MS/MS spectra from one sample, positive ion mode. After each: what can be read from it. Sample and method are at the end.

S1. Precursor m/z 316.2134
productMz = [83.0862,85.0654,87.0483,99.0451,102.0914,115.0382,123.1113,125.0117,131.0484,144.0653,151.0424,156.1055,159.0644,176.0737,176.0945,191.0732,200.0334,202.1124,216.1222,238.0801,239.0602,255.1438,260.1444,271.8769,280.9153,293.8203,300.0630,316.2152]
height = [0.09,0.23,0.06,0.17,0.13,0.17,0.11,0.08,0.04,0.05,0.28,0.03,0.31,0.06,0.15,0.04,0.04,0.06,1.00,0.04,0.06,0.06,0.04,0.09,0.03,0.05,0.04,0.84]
ann = ["C6H11+","C5H9O+","","C5H7O2+","C5H12NO+","C5H7O3+","","","C9H7O+ (C7H23NO4 lost)","C6H10NO3+ (C10H20O2 lost)","","","C7H11O4+ (C9H19NO lost)","","","","","","C10H18NO4+ (C6H12O lost)","","","","","","","","","C16H30NO5+ (precursor)"]
Result: Tentatively COC(=O)CCC(=O)OCCN1C(C)(C)CC(O)CC1(C)C (C16H29NO5, [M+H]+). Eluted at 1.7 min.
Ranked candidates for C16H29NO5 [M+H]+: COC(=O)CCC(=O)OCCN1C(C)(C)CC(O)CC1(C)C, p=61%; something else, p=39%

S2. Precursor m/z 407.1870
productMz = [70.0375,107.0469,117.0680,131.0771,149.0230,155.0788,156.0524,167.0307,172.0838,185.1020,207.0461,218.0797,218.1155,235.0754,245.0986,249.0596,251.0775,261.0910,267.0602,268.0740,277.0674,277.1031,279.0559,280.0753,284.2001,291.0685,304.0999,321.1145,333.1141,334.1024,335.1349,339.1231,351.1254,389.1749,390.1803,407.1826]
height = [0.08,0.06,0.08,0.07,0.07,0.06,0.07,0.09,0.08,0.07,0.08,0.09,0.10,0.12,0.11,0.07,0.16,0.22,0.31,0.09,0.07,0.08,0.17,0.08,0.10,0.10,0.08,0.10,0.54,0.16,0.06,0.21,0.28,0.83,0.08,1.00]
ann = ["","","C9H9+","","C8H5O3+","","","","","","","","","C16H11O2+ (C9H16O3 lost)","C18H13O+ (C7H14O4 lost)","","","C18H13O2+ (C7H14O3 lost)","","","","C22H13+ (C3H14O5 lost)","","","","C18H11O4+ (C7H16O lost)","","C20H17O4+ (C5H10O lost)","C21H17O4+ (C4H10O lost)","","","C20H19O5+ (C5H8 lost)","C21H19O5+ (C4H8 lost)","C25H25O4+ (H2O lost)","","C25H27O5+ (precursor)"]
Result: Tentative composition C25H27O5+. Eluted at 3.5 min.
Ranked candidates for C25H26O5 [M+H]+: Shamixanthone, C=C(C)C1COc2c(C)cc3oc4c(CC=C(C)C)ccc(O)c4c(=O)c3c2C1O, p=10%; C=C(C)C1COc2c(C)cc3oc4ccc(CC=C(C)C)c(O)c4c(=O)c3c2C1O, p=7%; something else, p=83%

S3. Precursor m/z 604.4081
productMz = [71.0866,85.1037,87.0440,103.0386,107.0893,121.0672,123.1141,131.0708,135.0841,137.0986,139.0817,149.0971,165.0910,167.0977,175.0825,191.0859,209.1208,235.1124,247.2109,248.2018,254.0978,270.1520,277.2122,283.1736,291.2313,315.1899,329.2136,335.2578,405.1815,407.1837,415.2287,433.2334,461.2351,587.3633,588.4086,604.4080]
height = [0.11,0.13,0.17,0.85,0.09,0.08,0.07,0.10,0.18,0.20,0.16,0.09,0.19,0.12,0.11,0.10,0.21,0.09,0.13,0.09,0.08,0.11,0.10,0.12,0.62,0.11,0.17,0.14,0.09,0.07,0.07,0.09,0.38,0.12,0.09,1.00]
ann = ["C5H11+","","C4H7O2+","C4H7O3+","","","","C6H11O3+","","","","C10H13O+","C10H13O2+","","","C15H11+","","C17H15O+","","C16H26NO+","C19H12N+","","","C12H27O7+","C19H31O2+","","","C21H35O3+","","","C21H35O8+ (C10H23NO2 lost)","","C22H37O10+ (C9H21N lost)","","","C31H58NO10+ (precursor)"]
Result: Tentative composition C31H58NO10+. A better scan would help confirm this. Eluted at 4.1 min.

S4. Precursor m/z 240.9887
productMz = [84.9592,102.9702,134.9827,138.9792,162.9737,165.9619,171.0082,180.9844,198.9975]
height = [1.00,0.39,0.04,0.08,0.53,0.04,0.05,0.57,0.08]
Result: Likely inorganic or metal-containing ion. Eluted at 7.9 min.

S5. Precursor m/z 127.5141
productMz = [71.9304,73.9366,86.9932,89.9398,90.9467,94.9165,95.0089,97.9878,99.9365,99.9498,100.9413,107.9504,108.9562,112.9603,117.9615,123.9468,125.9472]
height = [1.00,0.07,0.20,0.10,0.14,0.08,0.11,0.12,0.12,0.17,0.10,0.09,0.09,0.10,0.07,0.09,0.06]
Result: Likely inorganic or metal-containing ion. Eluted at 7.9 min.

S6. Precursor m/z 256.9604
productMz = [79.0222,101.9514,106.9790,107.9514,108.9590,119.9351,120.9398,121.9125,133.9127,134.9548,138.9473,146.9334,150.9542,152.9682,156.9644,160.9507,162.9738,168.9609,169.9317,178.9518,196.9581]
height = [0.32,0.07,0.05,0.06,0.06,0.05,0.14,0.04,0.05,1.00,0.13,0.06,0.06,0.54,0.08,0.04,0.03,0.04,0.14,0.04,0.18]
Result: Likely inorganic or metal-containing ion. Eluted at 8.0 min.

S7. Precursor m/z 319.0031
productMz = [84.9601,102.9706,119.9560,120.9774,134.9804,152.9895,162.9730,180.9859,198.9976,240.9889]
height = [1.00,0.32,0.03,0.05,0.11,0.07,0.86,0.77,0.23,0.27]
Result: Likely inorganic or metal-containing ion. Eluted at 8.0 min.

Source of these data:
Mass spectrometer: Maxis II HD Bruker q-TOF
Run type: standard
Study: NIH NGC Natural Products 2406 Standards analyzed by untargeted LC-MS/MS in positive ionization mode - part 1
